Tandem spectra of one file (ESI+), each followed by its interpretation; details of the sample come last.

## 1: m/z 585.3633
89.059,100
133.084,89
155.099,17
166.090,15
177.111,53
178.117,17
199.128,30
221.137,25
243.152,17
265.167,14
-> By mass alone: 89.059 C4H9O2+. Possible markers: 89.059 (polyethylene glycol unit). It comes off at 242 s.

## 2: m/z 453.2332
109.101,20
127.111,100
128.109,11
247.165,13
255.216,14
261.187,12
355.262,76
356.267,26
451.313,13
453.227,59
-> By mass alone: 109.101 C8H13+. It comes off at 239 s.

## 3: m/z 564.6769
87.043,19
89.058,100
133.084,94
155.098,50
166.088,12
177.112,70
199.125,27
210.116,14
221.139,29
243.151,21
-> By mass alone: 89.058 C4H9O2+, 87.043 C4H7O2+. Possible markers: 89.058 (polyethylene glycol unit). It comes off at 240 s.

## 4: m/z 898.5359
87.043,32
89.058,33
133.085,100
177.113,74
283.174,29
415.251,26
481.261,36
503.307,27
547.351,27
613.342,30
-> Tentative composition C43H80NO18+. It comes off at 239 s.

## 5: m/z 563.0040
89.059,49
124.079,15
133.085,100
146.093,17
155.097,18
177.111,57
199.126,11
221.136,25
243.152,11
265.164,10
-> By mass alone: 133.085 C6H13O3+, 89.059 C4H9O2+. Possible markers: 133.085 (polyethylene glycol unit), 89.059 (polyethylene glycol unit). It comes off at 241 s.

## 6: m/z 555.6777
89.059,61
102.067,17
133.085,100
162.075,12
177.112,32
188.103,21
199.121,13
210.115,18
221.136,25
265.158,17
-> By mass alone: 133.085 C6H13O3+, 89.059 C4H9O2+. Possible markers: 133.085 (polyethylene glycol unit), 89.059 (polyethylene glycol unit). It comes off at 240 s.

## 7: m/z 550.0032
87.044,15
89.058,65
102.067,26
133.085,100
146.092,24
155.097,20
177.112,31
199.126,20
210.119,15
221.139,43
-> By mass alone: 89.058 C4H9O2+, 87.044 C4H7O2+. Possible markers: 89.058 (polyethylene glycol unit). It comes off at 240 s.

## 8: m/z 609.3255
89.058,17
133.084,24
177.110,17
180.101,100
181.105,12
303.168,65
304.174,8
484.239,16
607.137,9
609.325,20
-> Likely formula C33H44N4O7 ([M+H]+, ion C33H45N4O7+). A better scan would help confirm this. It comes off at 246 s.

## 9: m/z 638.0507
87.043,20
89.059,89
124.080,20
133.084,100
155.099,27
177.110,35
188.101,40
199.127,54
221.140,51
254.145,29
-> By mass alone: 89.059 C4H9O2+, 87.043 C4H7O2+. Possible markers: 89.059 (polyethylene glycol unit). It comes off at 246 s.

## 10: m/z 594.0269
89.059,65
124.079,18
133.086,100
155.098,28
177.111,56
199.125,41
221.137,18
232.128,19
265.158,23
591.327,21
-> By mass alone: 133.086 C6H13O3+, 89.059 C4H9O2+. Possible markers: 133.086 (polyethylene glycol unit), 89.059 (polyethylene glycol unit). It comes off at 243 s.

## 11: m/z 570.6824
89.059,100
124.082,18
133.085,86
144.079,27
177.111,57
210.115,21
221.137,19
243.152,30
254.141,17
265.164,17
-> By mass alone: 89.059 C4H9O2+. Possible markers: 89.059 (polyethylene glycol unit). It comes off at 241 s.

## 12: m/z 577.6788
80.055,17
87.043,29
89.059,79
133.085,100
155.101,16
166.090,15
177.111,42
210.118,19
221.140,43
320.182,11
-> By mass alone: 89.059 C4H9O2+, 87.043 C4H7O2+. Possible markers: 89.059 (polyethylene glycol unit). It comes off at 242 s.

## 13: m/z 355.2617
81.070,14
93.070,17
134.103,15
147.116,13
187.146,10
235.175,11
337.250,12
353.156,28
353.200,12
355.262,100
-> Tentative composition C24H35O2+. It comes off at 246 s.

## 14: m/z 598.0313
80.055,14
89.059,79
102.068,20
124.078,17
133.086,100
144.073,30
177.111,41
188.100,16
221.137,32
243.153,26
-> By mass alone: 133.086 C6H13O3+, 89.059 C4H9O2+. Possible markers: 133.086 (polyethylene glycol unit), 89.059 (polyethylene glycol unit). It comes off at 242 s.

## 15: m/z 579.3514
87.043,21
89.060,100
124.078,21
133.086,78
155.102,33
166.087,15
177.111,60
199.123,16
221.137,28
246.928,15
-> Tentative composition C32H51O9+. A better scan would help confirm this. It comes off at 242 s.

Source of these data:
Species: Homo sapiens
MS platform: maXis impact HD
Extract: 90% ethanol-water
Material: stool (fecal swab)
Method: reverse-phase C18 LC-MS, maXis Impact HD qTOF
Study: American Gut Phase 1 - Metabolomics
Tags: human, stool, fecal, metabolome
